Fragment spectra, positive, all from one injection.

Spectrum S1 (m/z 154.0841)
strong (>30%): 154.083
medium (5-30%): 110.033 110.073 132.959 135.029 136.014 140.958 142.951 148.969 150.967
Tentative composition C6H13NNaO2+. This scan alone may not settle the call. RT = 31 s

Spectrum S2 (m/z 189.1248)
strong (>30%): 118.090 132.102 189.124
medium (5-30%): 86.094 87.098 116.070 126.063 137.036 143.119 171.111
Ion C8H17N2O3+, likely [M+H]+ of C8H16N2O3; structure open. RT = 28 s

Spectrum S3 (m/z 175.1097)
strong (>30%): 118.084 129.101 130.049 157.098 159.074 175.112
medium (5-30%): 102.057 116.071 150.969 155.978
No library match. No formula scored well. Low-mass fragments fit 116.071 C5H10NO2+. RT = 31 s

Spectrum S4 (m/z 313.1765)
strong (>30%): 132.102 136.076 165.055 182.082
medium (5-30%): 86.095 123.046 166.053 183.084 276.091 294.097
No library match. Tentative formulas, best first: C15H25N2O5+ (49% of fragment height). RT = 34 s

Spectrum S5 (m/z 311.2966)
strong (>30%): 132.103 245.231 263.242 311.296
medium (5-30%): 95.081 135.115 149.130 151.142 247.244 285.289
Composition C20H39O2+; not identified further. This scan alone may not settle the call. Some main peaks are unassigned, so the spectrum may be mixed. RT = 42 s

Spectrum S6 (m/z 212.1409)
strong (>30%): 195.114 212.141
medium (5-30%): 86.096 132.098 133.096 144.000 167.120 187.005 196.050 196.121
Composition C10H18N3O2+; not identified further. This scan alone may not settle the call. Estimated probability 0.95. RT = 39 s.
Peak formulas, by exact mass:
- m/z 86.096 C5H12N+
- m/z 133.096 C5H13N2O2+ (C5H5N lost)
- m/z 195.114 C10H15N2O2+ (NH3 lost)
- m/z 196.121 C10H16N2O2+•
- m/z 212.141 C10H18N3O2+ (precursor)
Chance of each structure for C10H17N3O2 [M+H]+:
- NCCCC1NC(=O)C2CCCN2C1=O: 23%
- not listed: 77%

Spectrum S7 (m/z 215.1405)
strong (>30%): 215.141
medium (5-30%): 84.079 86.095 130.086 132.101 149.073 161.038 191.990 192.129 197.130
Composition C10H19N2O3+; not identified further. This scan alone may not settle the call. RT = 38 s

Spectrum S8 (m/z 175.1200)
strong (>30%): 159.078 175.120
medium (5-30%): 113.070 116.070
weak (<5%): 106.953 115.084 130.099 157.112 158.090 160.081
Composition C6H15N4O2+; not identified further. This scan alone may not settle the call. RT = 16 s

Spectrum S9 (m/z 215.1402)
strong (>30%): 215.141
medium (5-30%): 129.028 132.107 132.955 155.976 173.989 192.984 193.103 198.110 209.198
Tentative composition C10H19N2O3+. This scan alone may not settle the call. RT = 42 s

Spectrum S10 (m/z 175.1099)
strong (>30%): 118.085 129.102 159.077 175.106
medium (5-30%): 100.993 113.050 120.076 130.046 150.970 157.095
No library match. No formula scored well. RT = 29 s

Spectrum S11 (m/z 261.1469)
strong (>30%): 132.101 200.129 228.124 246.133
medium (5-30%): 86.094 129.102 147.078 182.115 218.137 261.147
Composition C11H21N2O5+; not identified further. This scan alone may not settle the call. RT = 40 s

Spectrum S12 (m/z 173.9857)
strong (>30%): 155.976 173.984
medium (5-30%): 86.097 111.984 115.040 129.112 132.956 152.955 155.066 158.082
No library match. Tentative formulas, best first: C5H4NO4S+ (11% of fragment height). RT = 43 s

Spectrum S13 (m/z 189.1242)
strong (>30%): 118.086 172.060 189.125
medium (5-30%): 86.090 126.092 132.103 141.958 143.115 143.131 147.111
Ion C8H17N2O3+, likely [M+H]+ of C8H16N2O3; structure open. RT = 26 s

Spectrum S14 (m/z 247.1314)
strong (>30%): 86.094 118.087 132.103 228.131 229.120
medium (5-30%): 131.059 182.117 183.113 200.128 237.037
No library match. No formula scored well. Neutral losses: H2O to 229.120. Low-mass fragments fit 132.103 C6H14NO2+. RT = 37 s

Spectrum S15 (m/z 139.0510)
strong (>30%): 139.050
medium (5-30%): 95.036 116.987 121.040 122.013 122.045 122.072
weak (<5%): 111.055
Ion C6H7N2O2+, likely [M+H]+ of C6H6N2O2; structure open. RT = 28 s

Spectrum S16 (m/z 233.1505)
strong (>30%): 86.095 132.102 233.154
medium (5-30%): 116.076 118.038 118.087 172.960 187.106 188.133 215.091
Ion C10H21N2O4+, likely [M+H]+ of C10H20N2O4; structure open. RT = 35 s

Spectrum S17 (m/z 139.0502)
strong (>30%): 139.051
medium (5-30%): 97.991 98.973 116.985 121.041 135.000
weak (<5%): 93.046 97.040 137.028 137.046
Likely Urocanic acid, O=C(O)C=Cc1cnc[nH]1 (C6H6N2O2, [M+H]+). RT = 27 s

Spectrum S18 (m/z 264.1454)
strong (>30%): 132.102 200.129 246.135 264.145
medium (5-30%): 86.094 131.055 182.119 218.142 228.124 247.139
Composition C11H22NO6+; not identified further. This scan alone may not settle the call. Estimated probability 0.92. RT = 41 s.
Peak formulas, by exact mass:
- m/z 132.102 C6H14NO2+
- m/z 200.129 C10H18NO3+ (CH2O2 + H2O lost)
- m/z 228.124 C11H18NO4+ (2 H2O lost)
- m/z 246.135 C11H20NO5+ (H2O lost)
- m/z 264.145 C11H22NO6+ (precursor)

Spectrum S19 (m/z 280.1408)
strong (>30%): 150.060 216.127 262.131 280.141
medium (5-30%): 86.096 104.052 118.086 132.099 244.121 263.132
Tentative composition C11H22NO7+. This scan alone may not settle the call. RT = 23 s

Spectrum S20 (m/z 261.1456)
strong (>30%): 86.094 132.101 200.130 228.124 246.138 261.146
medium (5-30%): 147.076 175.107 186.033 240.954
Tentative composition C11H21N2O5+. This scan alone may not settle the call. Some main peaks are unassigned, so the spectrum may be mixed. RT = 41 s

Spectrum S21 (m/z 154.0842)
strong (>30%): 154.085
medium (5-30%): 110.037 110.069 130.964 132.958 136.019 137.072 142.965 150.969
Tentative composition C6H13NNaO2+. This scan alone may not settle the call. RT = 38 s

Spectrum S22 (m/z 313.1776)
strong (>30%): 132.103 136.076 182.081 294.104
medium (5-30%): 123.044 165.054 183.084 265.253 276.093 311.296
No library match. Tentative formulas, best first: C15H25N2O5+ (46% of fragment height). Low-mass fragments fit 132.103 C6H14NO2+. RT = 32 s

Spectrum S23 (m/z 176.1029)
strong (>30%): 159.078 176.099
medium (5-30%): 84.045 113.071 116.073 118.084 129.101 130.046 130.075 159.033
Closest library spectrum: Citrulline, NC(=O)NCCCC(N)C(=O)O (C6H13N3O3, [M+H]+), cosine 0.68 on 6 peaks; too weak to name it. Tentative formulas, best first: C6H14N3O3+ (41% of fragment height). The first would be C6H13N3O3 as [M+H]+. Under C6H14N3O3+: assigned ions: 159.078 C6H11N2O3+, 113.071 C5H9N2O+, 84.045 C4H6NO+. RT = 24 s

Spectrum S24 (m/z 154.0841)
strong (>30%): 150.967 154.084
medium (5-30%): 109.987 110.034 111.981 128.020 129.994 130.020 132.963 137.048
Tentative composition C6H13NNaO2+. This scan alone may not settle the call. RT = 39 s

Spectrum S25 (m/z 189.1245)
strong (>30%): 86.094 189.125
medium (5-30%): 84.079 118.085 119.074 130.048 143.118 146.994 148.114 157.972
Ion C8H17N2O3+, likely [M+H]+ of C8H16N2O3; structure open. RT = 31 s

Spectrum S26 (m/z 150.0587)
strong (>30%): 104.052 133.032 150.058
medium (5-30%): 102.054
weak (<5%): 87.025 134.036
Composition C5H12NO2S+; not identified further. This scan alone may not settle the call. RT = 21 s

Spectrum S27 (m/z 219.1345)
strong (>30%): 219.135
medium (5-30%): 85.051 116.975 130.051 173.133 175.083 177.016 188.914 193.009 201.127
Ion C9H19N2O4+, likely [M+H]+ of C9H18N2O4; structure open. RT = 34 s

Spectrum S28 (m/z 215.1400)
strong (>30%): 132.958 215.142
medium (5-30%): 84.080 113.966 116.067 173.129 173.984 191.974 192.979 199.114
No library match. No formula scored well. Neutral losses: C2H2O to 173.129. Low-mass fragments fit 84.080 C5H10N+. RT = 36 s

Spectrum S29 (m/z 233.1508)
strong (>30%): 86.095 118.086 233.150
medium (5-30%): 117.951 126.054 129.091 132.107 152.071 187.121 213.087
Tentative composition C10H21N2O4+. RT = 36 s

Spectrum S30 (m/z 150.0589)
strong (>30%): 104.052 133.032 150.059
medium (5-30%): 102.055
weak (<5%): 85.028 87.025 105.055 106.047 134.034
Composition C5H12NO2S+; not identified further. This scan alone may not settle the call. RT = 22 s

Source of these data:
Species: Mus musculus
MS platform: maXis
Preparation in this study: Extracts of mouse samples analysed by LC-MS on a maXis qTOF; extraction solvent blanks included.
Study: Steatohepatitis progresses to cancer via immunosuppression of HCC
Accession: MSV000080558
